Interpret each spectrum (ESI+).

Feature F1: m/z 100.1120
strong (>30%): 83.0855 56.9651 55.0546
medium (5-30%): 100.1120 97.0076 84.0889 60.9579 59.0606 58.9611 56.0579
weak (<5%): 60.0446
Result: The ion is C6H14N+. Class: Organonitrogen compounds. Eluted at 20.3 min.
Fragment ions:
- m/z 55.0546 C4H7+ loss of C2H7N
- m/z 83.0855 C6H11+ loss of NH3
- m/z 100.1120 C6H14N+ (precursor)

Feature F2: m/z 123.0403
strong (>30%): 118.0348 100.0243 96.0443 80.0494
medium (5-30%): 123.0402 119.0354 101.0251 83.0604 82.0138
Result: Probably not a sample metabolite as such: magnesium adduct ion, MgC4H7N2O+. Eluted at 18.8 min.

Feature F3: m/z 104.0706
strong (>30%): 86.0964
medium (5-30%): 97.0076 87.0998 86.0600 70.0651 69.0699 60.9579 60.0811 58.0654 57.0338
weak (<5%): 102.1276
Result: Likely formula C4H9NO2 ([M+H]+, ion C4H10NO2+). Some main peaks are unassigned, so the spectrum may be mixed. Eluted at 19.6 min.

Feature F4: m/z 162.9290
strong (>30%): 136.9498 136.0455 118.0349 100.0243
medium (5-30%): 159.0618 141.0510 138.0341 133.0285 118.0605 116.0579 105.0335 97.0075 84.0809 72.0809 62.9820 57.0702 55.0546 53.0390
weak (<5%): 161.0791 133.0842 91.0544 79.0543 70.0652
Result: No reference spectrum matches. No confident formula. Eluted at 20.2 min.

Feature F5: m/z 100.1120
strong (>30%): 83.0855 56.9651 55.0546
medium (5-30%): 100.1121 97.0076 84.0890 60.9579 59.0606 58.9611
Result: The ion is C6H14N+. Class: Organonitrogen compounds. Eluted at 19.7 min.
Fragment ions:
- m/z 55.0546 C4H7+ loss of C2H7N
- m/z 83.0855 C6H11+ loss of NH3
- m/z 100.1121 C6H14N+ (precursor)

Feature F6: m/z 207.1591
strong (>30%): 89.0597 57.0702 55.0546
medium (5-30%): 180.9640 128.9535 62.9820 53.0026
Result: [M+H]+ of C10H22O4; best candidate, uncertain: Triethylene glycol monobutyl ether, CCCCOCCOCCOCCO. Class: Organooxygen compounds. Eluted at 20.5 min.
Candidates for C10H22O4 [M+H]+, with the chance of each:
- Triethylene glycol monobutyl ether, CCCCOCCOCCOCCO 56%
- something else 44%
Fragment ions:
- m/z 53.0026 C3HO+ loss of C7H22O3
- m/z 55.0546 C4H7+ loss of C6H16O4
- m/z 57.0702 C4H9+ loss of C6H14O4
- m/z 89.0597 C4H9O2+ loss of C6H14O2

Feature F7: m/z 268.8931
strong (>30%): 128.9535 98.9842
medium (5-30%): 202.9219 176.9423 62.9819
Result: Reads as inorganic or metal-containing ion. Eluted at 20.6 min.

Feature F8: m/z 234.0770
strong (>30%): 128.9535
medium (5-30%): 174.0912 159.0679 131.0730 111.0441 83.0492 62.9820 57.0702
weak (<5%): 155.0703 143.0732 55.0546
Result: The ion is C7H17NNaO4S+. Another ion of the same compound would help confirm this. Some main peaks are unassigned, so the spectrum may be mixed. Eluted at 20.2 min.

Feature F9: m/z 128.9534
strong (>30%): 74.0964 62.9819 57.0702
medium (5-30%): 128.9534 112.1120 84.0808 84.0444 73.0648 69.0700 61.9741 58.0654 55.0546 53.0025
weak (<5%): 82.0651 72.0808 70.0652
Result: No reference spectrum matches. No confident formula. Eluted at 20.1 min.

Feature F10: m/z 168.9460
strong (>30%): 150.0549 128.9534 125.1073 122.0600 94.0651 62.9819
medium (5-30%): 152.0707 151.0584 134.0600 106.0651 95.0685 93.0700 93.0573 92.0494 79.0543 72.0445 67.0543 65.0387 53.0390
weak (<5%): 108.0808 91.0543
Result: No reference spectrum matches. No confident formula. Eluted at 20.3 min.

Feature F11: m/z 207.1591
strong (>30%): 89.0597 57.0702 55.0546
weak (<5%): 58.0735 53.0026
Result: [M+H]+ of C10H22O4; best candidate, uncertain: Triethylene glycol monobutyl ether, CCCCOCCOCCOCCO. Class: Organooxygen compounds. Eluted at 19.6 min.
Candidates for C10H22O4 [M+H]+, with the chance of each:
- Triethylene glycol monobutyl ether, CCCCOCCOCCOCCO 58%
- something else 42%
Fragment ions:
- m/z 53.0026 C3HO+ loss of C7H22O3
- m/z 55.0546 C4H7+ loss of C6H16O4
- m/z 57.0702 C4H9+ loss of C6H14O4
- m/z 89.0597 C4H9O2+ loss of C6H14O2

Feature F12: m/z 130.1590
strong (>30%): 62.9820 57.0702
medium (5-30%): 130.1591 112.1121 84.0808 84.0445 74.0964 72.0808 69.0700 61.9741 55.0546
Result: The ion is C8H20N+. Some main peaks are unassigned, so the spectrum may be mixed. Eluted at 20.3 min.

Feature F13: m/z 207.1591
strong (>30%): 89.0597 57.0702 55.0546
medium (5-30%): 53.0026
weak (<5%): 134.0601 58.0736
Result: [M+H]+ of C10H22O4; best candidate, uncertain: Triethylene glycol monobutyl ether, CCCCOCCOCCOCCO. Class: Organooxygen compounds. Eluted at 19.3 min.
Candidates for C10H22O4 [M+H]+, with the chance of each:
- Triethylene glycol monobutyl ether, CCCCOCCOCCOCCO 58%
- something else 42%
Fragment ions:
- m/z 53.0026 C3HO+ loss of C7H22O3
- m/z 55.0546 C4H7+ loss of C6H16O4
- m/z 57.0702 C4H9+ loss of C6H14O4
- m/z 89.0597 C4H9O2+ loss of C6H14O2

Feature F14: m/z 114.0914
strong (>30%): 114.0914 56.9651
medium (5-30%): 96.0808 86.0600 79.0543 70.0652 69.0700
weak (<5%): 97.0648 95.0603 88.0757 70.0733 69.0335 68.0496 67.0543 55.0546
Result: The ion is C6H12NO+. Eluted at 19.4 min.
Candidates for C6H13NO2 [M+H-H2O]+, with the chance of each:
- Aminocaproic acid, NCCCCCC(=O)O 12%
- 5-amino-3-methylpentanoic acid, CC(CCN)CC(=O)O 3%
- something else 85%
Fragment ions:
- m/z 55.0546 C4H7+ loss of C2H5NO
- m/z 67.0543 C5H7+ loss of CH5NO
- m/z 68.0496 C4H6N+ loss of C2H6O
- m/z 69.0335 C4H5O+ loss of C2H7N
- m/z 69.0700 C5H9+ loss of CH3NO
- m/z 70.0652 C4H8N+ loss of C2H4O
- m/z 79.0543 C6H7+ loss of H2O + NH3
- m/z 86.0600 C4H8NO+ loss of C2H4
- m/z 88.0757 C4H10NO+ loss of C2H2
- m/z 96.0808 C6H10N+ loss of H2O
- m/z 97.0648 C6H9O+ loss of NH3
- m/z 114.0914 C6H12NO+ (precursor)

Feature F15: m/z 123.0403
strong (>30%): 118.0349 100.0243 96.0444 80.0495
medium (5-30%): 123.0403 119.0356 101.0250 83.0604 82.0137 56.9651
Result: Probably not a sample metabolite as such: magnesium adduct ion, MgC4H7N2O+. Eluted at 19.8 min.

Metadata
Organism: Escherichia coli
Mass spectrometer: Exactive (Thermo Scientific)
Project: MetaboLights MTBLS464 - GNPS Untargeted Metabolomics To Ascertain Antibiotic Modes of Action
Repository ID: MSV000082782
